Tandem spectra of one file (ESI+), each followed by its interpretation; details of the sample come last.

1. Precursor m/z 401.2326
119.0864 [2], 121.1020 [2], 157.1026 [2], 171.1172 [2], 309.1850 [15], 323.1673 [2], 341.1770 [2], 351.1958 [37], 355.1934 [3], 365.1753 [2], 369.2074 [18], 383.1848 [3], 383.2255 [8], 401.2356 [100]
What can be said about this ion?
Likely formula C24H32O5 ([M+H]+, ion C24H33O5+). Elutes at 510 s.

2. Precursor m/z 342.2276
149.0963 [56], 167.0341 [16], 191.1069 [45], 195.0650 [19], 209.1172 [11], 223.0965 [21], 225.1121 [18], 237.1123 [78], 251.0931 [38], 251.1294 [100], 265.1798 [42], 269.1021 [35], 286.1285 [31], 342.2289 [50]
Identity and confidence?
Best ion formula, uncertain: C18H32NO5+. Another ion of the same compound would help confirm this. Some main peaks are unassigned, so the spectrum may be mixed. Elutes at 581 s.

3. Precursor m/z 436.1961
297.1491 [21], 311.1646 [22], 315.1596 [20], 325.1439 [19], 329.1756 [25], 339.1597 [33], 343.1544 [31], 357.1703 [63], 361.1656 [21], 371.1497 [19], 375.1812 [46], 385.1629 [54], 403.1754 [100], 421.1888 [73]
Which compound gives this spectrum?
Best ion formula, uncertain: C22H30NO8+. Another ion of the same compound would help confirm this. Confidence 0.63. Elutes at 397 s.
Peak assignments: 375.1812 C21H27O6+ loss of CH3NO2; 371.1497 C21H23O6+ loss of CH7NO2; 361.1656 C20H25O6+ loss of C2H5NO2; 357.1703 C21H25O5+ loss of CH5NO3; 343.1544 C20H23O5+ loss of C2H7NO3; 339.1597 C21H23O4+ loss of CH7NO4; 329.1756 C20H25O4+ loss of C2H5NO4; 325.1439 C20H21O4+ loss of C2H9NO4; 315.1596 C19H23O4+ loss of C3H7NO4; 311.1646 C20H23O3+ loss of C2H7NO5; 297.1491 C19H21O3+ loss of C3H9NO5

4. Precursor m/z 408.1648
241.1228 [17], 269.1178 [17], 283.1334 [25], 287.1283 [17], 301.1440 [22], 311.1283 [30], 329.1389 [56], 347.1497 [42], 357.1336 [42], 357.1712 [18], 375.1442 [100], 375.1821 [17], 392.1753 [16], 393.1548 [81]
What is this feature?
Likely metal adduct ion. Confidence 0.66. Elutes at 292 s.

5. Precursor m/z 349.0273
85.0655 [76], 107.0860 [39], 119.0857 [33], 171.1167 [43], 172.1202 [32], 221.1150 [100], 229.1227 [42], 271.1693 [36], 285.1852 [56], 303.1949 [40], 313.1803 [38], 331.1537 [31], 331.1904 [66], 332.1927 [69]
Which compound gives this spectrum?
Fragments with one fitting formula: 119.0857 C9H11+, 107.0860 C8H11+, 85.0655 C5H9O+. Formula: undetermined. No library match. Elutes at 547 s.

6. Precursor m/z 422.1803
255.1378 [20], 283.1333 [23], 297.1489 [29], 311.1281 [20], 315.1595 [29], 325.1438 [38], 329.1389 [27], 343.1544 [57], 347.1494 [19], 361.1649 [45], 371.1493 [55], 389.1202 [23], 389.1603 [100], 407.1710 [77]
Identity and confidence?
Likely metal adduct ion. Confidence 0.62. Elutes at 336 s.

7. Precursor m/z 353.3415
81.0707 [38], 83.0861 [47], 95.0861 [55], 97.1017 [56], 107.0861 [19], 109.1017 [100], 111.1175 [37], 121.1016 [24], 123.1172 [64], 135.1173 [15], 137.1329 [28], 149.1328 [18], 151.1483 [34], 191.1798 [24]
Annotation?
Likely formula C23H44O2 ([M+H]+, ion C23H45O2+). Confidence 0.89. Elutes at 683 s.
Peak assignments: 191.1798 C14H23+ loss of C9H22O2; 151.1483 C11H19+; 149.1328 C11H17+; 137.1329 C10H17+; 135.1173 C10H15+; 123.1172 C9H15+; 121.1016 C9H13+; 111.1175 C8H15+; 109.1017 C8H13+; 107.0861 C8H11+; 97.1017 C7H13+; 95.0861 C7H11+; 83.0861 C6H11+; 81.0707 C6H9+

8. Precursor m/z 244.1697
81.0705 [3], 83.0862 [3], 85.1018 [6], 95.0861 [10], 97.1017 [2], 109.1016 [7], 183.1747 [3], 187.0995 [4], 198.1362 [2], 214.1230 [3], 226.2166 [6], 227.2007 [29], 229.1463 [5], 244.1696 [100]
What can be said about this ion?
Composition C16H22NO+; not identified further. Confidence 0.93. Elutes at 590 s.
Peak assignments: 244.1696 C16H22NO+ precursor; 229.1463 C15H19NO+•; 214.1230 C14H16NO+ loss of C2H6; 187.0995 C12H13NO+•; 109.1016 C8H13+ loss of C8H9NO; 97.1017 C7H13+ loss of C9H9NO; 95.0861 C7H11+ loss of C9H11NO; 85.1018 C6H13+ loss of C10H9NO; 83.0862 C6H11+ loss of C10H11NO; 81.0705 C6H9+ loss of C10H13NO

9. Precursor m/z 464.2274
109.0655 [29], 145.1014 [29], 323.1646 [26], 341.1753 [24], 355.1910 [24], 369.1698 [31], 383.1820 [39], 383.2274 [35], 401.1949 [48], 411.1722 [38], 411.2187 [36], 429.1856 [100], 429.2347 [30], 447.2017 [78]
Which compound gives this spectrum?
Likely formula C24H30O8 ([M+NH4]+, ion C24H34NO8+). Confidence 0.76. Elutes at 457 s.
Peak assignments: 355.1910 C22H27O4+ loss of C2H7NO4; 341.1753 C21H25O4+ loss of C3H9NO4; 323.1646 C21H23O3+ loss of C3H11NO5; 145.1014 C11H13+; 109.0655 C7H9O+

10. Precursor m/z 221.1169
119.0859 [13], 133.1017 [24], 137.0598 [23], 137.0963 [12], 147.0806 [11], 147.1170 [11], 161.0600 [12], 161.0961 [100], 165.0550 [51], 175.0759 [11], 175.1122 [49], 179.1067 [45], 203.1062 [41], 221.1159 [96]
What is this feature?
Mass differences fit C2H2O to 179.1067, CH2O2 to 175.1122, C4H8 to 165.0550, C2H4O2 to 161.0961. Fragments with one fitting formula: 147.1170 C11H15+, 147.0806 C10H11O+, 137.0963 C9H13O+, 133.1017 C10H13+, 119.0859 C9H11+. Formula: undetermined. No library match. Elutes at 900 s.

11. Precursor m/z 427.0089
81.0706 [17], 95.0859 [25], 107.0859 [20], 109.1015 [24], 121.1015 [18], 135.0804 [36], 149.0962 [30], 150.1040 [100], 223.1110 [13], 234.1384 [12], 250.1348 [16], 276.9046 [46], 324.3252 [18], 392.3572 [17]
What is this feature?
Fragments with one fitting formula: 121.1015 C9H13+, 109.1015 C8H13+, 107.0859 C8H11+, 95.0859 C7H11+, 81.0706 C6H9+. Formula: undetermined. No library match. Elutes at 673 s.

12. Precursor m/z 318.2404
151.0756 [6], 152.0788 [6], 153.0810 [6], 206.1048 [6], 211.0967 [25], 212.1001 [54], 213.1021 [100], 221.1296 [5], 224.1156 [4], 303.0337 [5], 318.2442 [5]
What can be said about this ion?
Composition C18H33NNaO2+; not identified further. Another ion of the same compound would help confirm this. Some main peaks are unassigned, so the spectrum may be mixed. Elutes at 618 s.

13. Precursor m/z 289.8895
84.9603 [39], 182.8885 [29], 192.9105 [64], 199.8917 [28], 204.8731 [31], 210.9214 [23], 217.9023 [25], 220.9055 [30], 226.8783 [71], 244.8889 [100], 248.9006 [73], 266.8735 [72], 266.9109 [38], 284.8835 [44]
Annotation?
Likely inorganic or metal-containing ion. Confidence 0.80. Elutes at 786 s.

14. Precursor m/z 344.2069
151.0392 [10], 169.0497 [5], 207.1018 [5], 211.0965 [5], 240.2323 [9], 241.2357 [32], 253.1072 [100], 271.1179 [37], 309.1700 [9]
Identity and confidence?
Best ion formula, uncertain: C17H30NO6+. Another ion of the same compound would help confirm this. Some main peaks are unassigned, so the spectrum may be mixed. Elutes at 528 s.

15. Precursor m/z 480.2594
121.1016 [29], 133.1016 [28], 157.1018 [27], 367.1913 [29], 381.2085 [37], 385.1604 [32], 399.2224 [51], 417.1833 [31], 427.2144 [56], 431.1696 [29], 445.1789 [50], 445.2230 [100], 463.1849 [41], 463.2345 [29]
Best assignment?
Likely formula C25H34O8 ([M+NH4]+, ion C25H38NO8+). Confidence 0.72. Elutes at 468 s.
Peak assignments: 463.2345 C25H35O8+ loss of NH3; 445.2230 C25H33O7+ loss of H2O + NH3; 427.2144 C25H31O6+ loss of 2 H2O + NH3; 381.2085 C24H29O4+ loss of CH9NO4; 367.1913 C23H27O4+ loss of C2H11NO4; 157.1018 C12H13+; 133.1016 C10H13+; 121.1016 C9H13+

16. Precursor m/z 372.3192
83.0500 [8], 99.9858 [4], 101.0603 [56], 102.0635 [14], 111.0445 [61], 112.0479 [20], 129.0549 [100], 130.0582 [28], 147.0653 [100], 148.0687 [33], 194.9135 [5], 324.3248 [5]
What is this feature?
[M+H]+ of C22H42O4; best candidate, uncertain: Di(2-ethylhexyl) adipate, CCCCC(CC)COC(=O)CCCCC(=O)OCC(CC)CCCC. Likely class: Fatty Acyls. What was isolated is the M+1 isotope of that ion. Confidence 0.66. Elutes at 710 s.

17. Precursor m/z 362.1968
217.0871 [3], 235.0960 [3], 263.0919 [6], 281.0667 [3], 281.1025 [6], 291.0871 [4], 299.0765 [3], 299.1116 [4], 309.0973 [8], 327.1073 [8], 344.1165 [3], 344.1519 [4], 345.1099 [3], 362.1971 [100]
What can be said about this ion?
Formula: undetermined. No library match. Elutes at 41 s.

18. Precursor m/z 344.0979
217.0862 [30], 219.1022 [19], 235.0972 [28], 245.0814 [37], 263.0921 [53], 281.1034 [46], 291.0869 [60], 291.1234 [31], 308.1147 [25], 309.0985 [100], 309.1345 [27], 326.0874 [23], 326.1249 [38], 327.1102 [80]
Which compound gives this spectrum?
Formula: undetermined. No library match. Elutes at 123 s.

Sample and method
Source given for the study: environmental samples
Instrument: Q Exactive
Preparation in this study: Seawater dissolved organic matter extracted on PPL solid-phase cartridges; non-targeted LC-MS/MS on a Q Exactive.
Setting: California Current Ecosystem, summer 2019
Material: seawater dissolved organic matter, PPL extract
Extract: PPL solid-phase extraction
Title: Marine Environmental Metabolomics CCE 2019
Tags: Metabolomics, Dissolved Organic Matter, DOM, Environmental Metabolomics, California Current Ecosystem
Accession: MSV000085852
